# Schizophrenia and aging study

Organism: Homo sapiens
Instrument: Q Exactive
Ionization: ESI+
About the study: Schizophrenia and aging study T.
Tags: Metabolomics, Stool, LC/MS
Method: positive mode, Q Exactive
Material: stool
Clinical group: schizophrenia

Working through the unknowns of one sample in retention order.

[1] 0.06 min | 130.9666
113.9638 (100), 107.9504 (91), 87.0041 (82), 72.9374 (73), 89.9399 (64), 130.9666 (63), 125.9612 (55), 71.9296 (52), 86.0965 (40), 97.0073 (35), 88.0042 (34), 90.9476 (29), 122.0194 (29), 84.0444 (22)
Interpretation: Probably not a sample metabolite as such: iron adduct ion, FeC2H5NO2+.

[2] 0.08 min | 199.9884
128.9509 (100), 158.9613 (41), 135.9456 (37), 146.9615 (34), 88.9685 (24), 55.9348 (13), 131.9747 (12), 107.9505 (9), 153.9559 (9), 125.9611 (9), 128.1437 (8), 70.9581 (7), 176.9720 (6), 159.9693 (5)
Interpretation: Likely inorganic or metal-containing ion.

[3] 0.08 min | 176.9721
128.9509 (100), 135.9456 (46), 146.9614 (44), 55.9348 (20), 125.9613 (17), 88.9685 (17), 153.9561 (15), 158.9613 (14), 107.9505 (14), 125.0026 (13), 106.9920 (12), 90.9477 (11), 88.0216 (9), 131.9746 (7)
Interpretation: Likely inorganic or metal-containing ion.

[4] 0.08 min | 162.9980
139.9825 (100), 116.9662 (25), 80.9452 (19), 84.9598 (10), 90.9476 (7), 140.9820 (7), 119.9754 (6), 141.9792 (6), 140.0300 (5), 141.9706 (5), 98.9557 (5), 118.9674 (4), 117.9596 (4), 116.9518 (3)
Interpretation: Likely inorganic or metal-containing ion.

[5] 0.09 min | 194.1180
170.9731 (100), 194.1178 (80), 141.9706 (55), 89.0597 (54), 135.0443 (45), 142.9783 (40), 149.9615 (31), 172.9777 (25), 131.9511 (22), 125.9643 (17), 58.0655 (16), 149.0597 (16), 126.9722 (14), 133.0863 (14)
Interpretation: Tentative composition C11H16NO2+. This scan alone may not settle the call. Some main peaks are unassigned, so the spectrum may be mixed.

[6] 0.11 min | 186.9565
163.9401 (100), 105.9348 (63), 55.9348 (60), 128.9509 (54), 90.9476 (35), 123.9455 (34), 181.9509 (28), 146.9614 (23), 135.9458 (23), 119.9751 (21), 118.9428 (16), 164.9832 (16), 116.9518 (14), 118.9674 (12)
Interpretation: Likely inorganic or metal-containing ion.

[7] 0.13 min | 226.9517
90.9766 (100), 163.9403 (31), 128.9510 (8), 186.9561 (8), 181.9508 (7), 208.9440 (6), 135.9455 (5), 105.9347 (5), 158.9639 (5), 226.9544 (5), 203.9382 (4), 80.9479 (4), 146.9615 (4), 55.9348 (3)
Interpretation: Likely inorganic or metal-containing ion.

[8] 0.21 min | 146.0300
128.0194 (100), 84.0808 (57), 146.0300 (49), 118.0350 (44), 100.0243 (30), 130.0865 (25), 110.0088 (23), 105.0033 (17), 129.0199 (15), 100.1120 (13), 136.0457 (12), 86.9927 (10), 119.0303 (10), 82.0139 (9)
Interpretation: Probably not a sample metabolite as such: magnesium adduct ion, MgC3H8NO4+.

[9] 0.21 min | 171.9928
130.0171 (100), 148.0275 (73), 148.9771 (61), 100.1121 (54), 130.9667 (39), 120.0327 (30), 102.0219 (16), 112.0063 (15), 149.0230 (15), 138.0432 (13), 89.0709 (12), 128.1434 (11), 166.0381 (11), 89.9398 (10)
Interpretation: Likely inorganic or metal-containing ion. This scan alone may not settle the call.

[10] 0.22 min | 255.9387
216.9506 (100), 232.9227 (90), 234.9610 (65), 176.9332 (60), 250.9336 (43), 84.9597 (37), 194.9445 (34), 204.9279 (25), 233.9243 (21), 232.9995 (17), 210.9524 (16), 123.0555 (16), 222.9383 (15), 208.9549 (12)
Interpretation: Likely inorganic or metal-containing ion.

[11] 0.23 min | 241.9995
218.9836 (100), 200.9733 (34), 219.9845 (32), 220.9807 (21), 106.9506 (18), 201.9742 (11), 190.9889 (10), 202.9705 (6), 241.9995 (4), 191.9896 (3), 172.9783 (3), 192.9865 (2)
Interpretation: Likely inorganic or metal-containing ion.

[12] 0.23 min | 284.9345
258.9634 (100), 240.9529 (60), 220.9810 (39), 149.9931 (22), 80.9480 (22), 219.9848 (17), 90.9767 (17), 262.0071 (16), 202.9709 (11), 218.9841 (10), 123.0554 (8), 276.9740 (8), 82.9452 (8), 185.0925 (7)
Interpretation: Likely inorganic or metal-containing ion.

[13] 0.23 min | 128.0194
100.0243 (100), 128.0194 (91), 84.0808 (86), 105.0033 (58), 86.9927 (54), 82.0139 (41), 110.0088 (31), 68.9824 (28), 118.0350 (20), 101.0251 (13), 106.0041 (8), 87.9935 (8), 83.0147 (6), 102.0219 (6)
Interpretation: Probably not a sample metabolite as such: magnesium adduct ion, MgC3H6NO3+.

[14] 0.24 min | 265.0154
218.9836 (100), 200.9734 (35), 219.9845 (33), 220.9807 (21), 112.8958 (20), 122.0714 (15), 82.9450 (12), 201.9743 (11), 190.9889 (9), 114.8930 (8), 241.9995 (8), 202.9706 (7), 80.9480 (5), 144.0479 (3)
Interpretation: Likely inorganic or metal-containing ion.

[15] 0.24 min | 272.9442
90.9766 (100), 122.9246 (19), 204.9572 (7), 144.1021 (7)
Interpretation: Likely inorganic or metal-containing ion.
